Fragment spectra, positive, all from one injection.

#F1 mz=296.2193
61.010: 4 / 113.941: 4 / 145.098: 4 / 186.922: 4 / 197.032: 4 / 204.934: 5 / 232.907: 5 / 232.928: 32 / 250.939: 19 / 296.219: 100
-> Reads as inorganic or metal-containing ion. A better scan would help confirm this. Estimated probability 0.78. Retention 5.3 min.

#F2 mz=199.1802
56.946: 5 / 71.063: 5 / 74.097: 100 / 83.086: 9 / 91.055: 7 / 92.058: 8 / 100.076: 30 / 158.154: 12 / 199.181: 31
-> Ion C11H23N2O+, likely [M+H]+ of C11H22N2O; structure open. Estimated probability 0.82. Retention 5.3 min.
Possible structures for C11H22N2O [M+H]+ (probability): 3-cyclohexyl-1,1-diethylurea, CCN(CC)C(=O)NC1CCCCC1, p=0.36 | other, p=0.64
Annotated peaks: 199.181 = precursor | 158.154 = C9H20NO+ loss of C2H3N | 100.076 = C5H10NO+ loss of C6H13N | 91.055 = C7H7+ | 83.086 = C6H11+ | 74.097 = C4H12N+

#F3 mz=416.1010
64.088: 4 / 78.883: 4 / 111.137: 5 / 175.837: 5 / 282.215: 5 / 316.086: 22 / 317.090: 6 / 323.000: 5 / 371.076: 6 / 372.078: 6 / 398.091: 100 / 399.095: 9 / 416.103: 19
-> Precursor loses H2O to 398.091. Tentative formulas, best first: C24H13F3N3O+ 0.88. The first would be C24H12F3N3O as [M+H]+. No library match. Retention 5.4 min.

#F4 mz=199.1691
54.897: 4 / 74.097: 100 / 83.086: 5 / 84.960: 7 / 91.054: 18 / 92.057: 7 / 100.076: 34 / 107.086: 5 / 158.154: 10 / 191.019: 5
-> Ion C12H23O2+, likely [M+H]+ of C12H22O2; structure open. Much of the strong signal is not assigned to this ion. Retention 5.5 min.

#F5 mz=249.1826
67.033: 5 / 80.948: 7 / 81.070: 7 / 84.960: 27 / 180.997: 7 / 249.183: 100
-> Tentative composition C14H26NaO2+. Another ion of the same compound would help confirm this. Retention 5.5 min.

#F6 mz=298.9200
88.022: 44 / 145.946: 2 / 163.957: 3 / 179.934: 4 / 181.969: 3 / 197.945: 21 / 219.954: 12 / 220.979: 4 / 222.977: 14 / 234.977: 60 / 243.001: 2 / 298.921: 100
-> Reads as inorganic or metal-containing ion. Estimated probability 0.80. Retention 5.6 min.

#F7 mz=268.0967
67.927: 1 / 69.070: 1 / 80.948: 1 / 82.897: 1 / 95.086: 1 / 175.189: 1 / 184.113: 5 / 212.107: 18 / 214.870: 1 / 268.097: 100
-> Composition C16H14NO3+; not identified further. Estimated probability 1.00. Retention 5.9 min.
Possible structures (probability): Coumarin 343, O=C(O)c1cc2cc3c4c(c2oc1=O)CCCN4CCC3 as [M+H-H2O]+, p=0.30 | Cc1cc(=O)oc2c1c(=O)n1c3c(cccc23)CCC1 as [M+H]+, p=0.04 | other, p=0.66
Annotated peaks: 268.097 = precursor | 212.107 = C14H14NO+ loss of C2O2 | 184.113 = C13H14N+ loss of C3O3

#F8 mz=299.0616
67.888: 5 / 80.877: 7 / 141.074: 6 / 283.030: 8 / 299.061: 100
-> Tentative composition C12H16N2O3PS+. Estimated probability 0.54. Retention 5.9 min.
Possible structures for C12H15N2O3PS [M+H]+ (probability): Quinalphos, CCOP(=S)(OCC)Oc1cnc2ccccc2n1, p=0.30 | other, p=0.70
Annotated peaks: 299.061 = precursor | 283.030 = C11H12N2O3PS+ loss of CH4 | 141.074 = C8H13S+

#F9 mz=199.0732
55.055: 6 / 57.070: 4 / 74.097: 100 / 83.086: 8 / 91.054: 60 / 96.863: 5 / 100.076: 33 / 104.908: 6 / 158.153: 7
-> Composition C11H12NaO2+; not identified further. Another ion of the same compound would help confirm this. Much of the strong signal is not assigned to this ion. Retention 6.6 min.

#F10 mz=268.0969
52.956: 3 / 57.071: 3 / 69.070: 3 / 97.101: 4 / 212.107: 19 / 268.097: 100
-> Composition C16H14NO3+; not identified further. Estimated probability 0.99. Retention 6.9 min.
Possible structures (probability): Coumarin 343, O=C(O)c1cc2cc3c4c(c2oc1=O)CCCN4CCC3 as [M+H-H2O]+, p=0.30 | 1-(4-methoxyphenyl)-4-phenylazetidine-2,3-dione, COc1ccc(N2C(=O)C(=O)C2c2ccccc2)cc1 as [M+H]+, p=0.04 | other, p=0.66
Annotated peaks: 268.097 = precursor | 212.107 = C14H14NO+ loss of C2O2

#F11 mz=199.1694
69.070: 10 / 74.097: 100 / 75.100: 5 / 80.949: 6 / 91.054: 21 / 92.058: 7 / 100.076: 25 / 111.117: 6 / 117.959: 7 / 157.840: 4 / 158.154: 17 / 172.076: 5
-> Ion C12H23O2+, likely [M+H]+ of C12H22O2; structure open. Much of the strong signal is not assigned to this ion. Retention 7.2 min.

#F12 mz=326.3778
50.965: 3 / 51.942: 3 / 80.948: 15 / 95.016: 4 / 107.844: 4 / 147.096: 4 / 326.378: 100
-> Tentative composition C22H48N+. Retention 7.5 min.

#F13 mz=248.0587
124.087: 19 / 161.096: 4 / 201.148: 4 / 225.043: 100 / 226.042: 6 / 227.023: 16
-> Reads as siloxane background ion. Estimated probability 0.95. Retention 7.6 min.

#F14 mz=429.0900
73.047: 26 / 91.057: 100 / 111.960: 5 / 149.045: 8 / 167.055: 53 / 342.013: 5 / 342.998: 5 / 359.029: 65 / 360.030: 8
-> Reads as siloxane background ion. Estimated probability 0.95. Retention 7.6 min.

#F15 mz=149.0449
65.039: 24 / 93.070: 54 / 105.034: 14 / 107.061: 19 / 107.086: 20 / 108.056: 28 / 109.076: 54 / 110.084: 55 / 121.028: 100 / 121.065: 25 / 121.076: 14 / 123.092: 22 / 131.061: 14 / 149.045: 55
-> No confident formula. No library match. Retention 7.6 min.

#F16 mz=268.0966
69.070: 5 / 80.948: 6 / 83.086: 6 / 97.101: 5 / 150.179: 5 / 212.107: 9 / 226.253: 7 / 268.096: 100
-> Tentative composition C16H14NO3+. A better scan would help confirm this. Retention 7.9 min.

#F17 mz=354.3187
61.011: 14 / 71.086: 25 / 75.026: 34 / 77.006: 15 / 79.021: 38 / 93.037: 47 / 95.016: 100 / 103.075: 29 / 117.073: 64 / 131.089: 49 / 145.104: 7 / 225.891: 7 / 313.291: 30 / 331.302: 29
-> Fragments with one fitting formula: 71.086 C5H11+. No confident formula. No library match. Retention 8.1 min.

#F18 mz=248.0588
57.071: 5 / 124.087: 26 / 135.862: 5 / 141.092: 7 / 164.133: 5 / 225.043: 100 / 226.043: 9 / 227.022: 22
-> Reads as siloxane background ion. Estimated probability 0.95. Retention 8.8 min.

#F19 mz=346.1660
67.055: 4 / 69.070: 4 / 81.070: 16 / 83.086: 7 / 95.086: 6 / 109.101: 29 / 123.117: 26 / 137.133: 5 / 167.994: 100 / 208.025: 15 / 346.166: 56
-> Tentative composition C19H24NO5+. This spectrum alone may not be enough to confirm it. Estimated probability 0.54. Retention 9.0 min.
Annotated peaks: 346.166 = precursor | 208.025 = C9H6NO5+ | 137.133 = C10H17+ | 123.117 = C9H15+ | 109.101 = C8H13+ | 95.086 = C7H11+ | 83.086 = C6H11+ | 81.070 = C6H9+ | 69.070 = C5H9+ | 67.055 = C5H7+

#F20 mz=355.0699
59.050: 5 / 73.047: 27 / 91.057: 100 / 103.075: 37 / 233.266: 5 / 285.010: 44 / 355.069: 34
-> Reads as siloxane background ion. Estimated probability 0.95. Retention 9.6 min.

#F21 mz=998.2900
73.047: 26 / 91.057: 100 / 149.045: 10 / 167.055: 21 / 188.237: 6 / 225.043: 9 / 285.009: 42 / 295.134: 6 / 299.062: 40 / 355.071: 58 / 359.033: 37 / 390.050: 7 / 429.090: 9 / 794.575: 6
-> Reads as siloxane background ion. Estimated probability 0.95. Retention 10.7 min.

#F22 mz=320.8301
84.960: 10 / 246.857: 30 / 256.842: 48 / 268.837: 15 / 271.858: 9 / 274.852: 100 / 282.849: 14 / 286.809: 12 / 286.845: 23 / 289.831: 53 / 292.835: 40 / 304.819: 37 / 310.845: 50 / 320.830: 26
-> Reads as inorganic or metal-containing ion. Estimated probability 0.80. Retention 12.1 min.

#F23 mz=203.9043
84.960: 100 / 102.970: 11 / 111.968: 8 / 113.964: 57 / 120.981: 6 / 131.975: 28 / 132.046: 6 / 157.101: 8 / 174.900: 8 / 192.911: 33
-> Reads as inorganic or metal-containing ion. Estimated probability 0.80. Retention 12.2 min.

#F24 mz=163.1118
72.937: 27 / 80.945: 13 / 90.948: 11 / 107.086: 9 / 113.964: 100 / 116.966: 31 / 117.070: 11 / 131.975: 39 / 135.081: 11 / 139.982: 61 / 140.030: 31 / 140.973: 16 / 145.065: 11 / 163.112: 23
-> Tentative composition C11H15O+. This spectrum alone may not be enough to confirm it. Much of the strong signal is not assigned to this ion. Retention 12.2 min.

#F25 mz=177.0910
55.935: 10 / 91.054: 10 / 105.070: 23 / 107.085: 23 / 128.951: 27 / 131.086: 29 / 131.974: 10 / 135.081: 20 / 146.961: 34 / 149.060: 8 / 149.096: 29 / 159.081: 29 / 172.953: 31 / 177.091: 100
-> Composition C11H13O2+; not identified further. Estimated probability 0.99. Retention 12.3 min.
Annotated peaks: 177.091 = precursor | 159.081 = C11H11O+ loss of H2O | 149.096 = C10H13O+ loss of CO | 149.060 = C9H9O2+ loss of C2H4 | 135.081 = C9H11O+ loss of C2H2O | 131.086 = C10H11+ loss of CH2O2 | 107.085 = C8H11+ loss of C3H2O2 | 105.070 = C8H9+ loss of C3H4O2 | 91.054 = C7H7+ loss of C4H6O2

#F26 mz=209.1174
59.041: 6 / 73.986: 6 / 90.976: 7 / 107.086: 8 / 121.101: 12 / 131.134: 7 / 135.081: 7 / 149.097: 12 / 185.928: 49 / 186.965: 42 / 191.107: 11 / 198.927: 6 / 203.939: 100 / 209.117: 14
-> Tentative composition C12H17O3+. Much of the strong signal is not assigned to this ion. Retention 12.4 min.

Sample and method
MS platform: Q Exactive
Material: standard mix
Run type: standard
Title: SEED - Saliva Dataset
Keywords: saliva, human, SEED
Accession: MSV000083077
